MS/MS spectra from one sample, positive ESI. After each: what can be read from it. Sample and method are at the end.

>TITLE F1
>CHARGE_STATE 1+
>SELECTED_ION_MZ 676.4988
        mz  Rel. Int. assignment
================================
  457.2789      1.000
  429.2491      0.627
  233.1898      0.599 C16H25O+
  125.0962      0.595  C8H13O+
  471.2953      0.467
   97.1016      0.446   C7H13+
  203.1274      0.429 C10H19O4+
   89.0601      0.372
  277.2155      0.338
  627.3749      0.323
   87.0446      0.321  C4H7O2+
   83.0860      0.312   C6H11+
  131.0704      0.312 C6H11O3+
  443.2621      0.271
  133.0861      0.259
  135.0807      0.254  C9H11O+
  107.0857      0.248   C8H11+
  111.0805      0.240  C7H11O+
Annotation: Likely formula C36H66O10 ([M+NH4]+, ion C36H70NO10+). This scan alone may not settle the call. (p = 0.87). Retention 11.0 min.
Structure candidates for C36H66O10 [M+NH4]+, most likely first: CCCCCCCCCCCCc1ccc(OCCOCCOCCOCCOCCOCCOCCOCCOCCO)cc1 (0.06); CCCCOCCOCCOCCOCCOCCOCCOCCOCCOCCOc1ccc(C(C)(C)CC(C)(C)C)cc1 (in silico) (0.04); CCCCCCCCc1ccc(OCCOCCOCCOCCOCCOCCOCCOCCOCCOCCCC)cc1 (0.03); something else (0.87)

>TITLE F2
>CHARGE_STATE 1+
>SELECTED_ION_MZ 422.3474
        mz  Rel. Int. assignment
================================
  117.0549      1.000  C5H9O3+
  149.0235      0.886
   89.0603      0.597
  127.1118      0.377  C8H15O+
  195.1227      0.368 C8H19O5+
  377.3269      0.366 C21H45O5+
   85.1018      0.326   C6H13+
  133.0860      0.307
  223.1177      0.274 C9H19O6+
  277.2162      0.266
  309.2435      0.228 C19H33O3+
  171.1384      0.212 C10H19O2+
  235.2058      0.199
  172.1416      0.159
  217.1954      0.146  C16H25+
   95.0863      0.128   C7H11+
  109.1017      0.128   C8H13+
  173.1435      0.113
Annotation: Likely formula C22H44O6 ([M+NH4]+, ion C22H48NO6+). (p = 0.73). Retention 11.1 min.

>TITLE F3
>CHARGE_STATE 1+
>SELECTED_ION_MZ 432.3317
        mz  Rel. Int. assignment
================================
  189.1121      1.000 C9H17O4+
  111.0809      0.692  C7H11O+
  414.3000      0.666
   83.0861      0.500   C6H11+
  157.0859      0.354 C8H13O3+
  143.0704      0.354 C7H11O3+
  109.1015      0.347   C8H13+
  139.0754      0.334 C8H11O2+
  203.1274      0.306 C10H19O4+
   95.0860      0.265   C7H11+
  125.0965      0.244  C8H13O+
  121.1014      0.241   C9H13+
  107.0860      0.206   C8H11+
  161.0808      0.199 C7H13O4+
  217.1437      0.187 C11H21O4+
  175.0966      0.180 C8H15O4+
   93.0706      0.174    C7H9+
   97.1017      0.172   C7H13+
Annotation: Best ion formula, uncertain: C23H46NO6+. (p = 0.56). Retention 11.2 min.

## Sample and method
Mass spectrometer: Q Exactive
Preparation in this study: Solid-phase extraction (PPL) of seawater DOM; 2D-LC with first-dimension fractionation, then reversed-phase LC-MS/MS on Q Exactive, acidic and basic conditions.
Run type: pooled QC
Method: acidic mobile phase
Dataset: 2D-DOM I
Repository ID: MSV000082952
